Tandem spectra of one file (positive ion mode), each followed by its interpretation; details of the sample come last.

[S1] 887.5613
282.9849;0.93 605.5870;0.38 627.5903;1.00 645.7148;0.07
Tentatively the lipid PI 38:4 (C47H83O13P, [M+H]+). This scan alone may not settle the call. tR 87.4 min.
Peak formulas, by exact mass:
  m/z 282.9849 C7H8O10P+
  m/z 605.5870 C40H77O3+
  m/z 627.5903 C39H79O5+

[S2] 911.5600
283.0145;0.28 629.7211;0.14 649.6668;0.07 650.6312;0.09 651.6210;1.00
Ion formula probably C47H85NaO13P+. tR 87.3 min.

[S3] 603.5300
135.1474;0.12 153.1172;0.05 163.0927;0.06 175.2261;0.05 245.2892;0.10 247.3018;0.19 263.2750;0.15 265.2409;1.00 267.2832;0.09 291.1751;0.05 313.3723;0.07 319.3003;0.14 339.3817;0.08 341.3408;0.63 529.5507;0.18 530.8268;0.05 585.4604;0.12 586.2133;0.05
Ion formula probably C39H71O4+. This scan alone may not settle the call. tR 87.4 min.

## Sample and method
Source: Homo sapiens
Instrument: LTQ Orbitrap Velos
Preparation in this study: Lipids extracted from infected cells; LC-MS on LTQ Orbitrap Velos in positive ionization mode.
Treatment: mock infection
Dose: MOI 5
Method: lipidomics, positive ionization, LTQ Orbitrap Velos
Strain: 2B4
Time: 0 h post-infection
Material: cells
Title: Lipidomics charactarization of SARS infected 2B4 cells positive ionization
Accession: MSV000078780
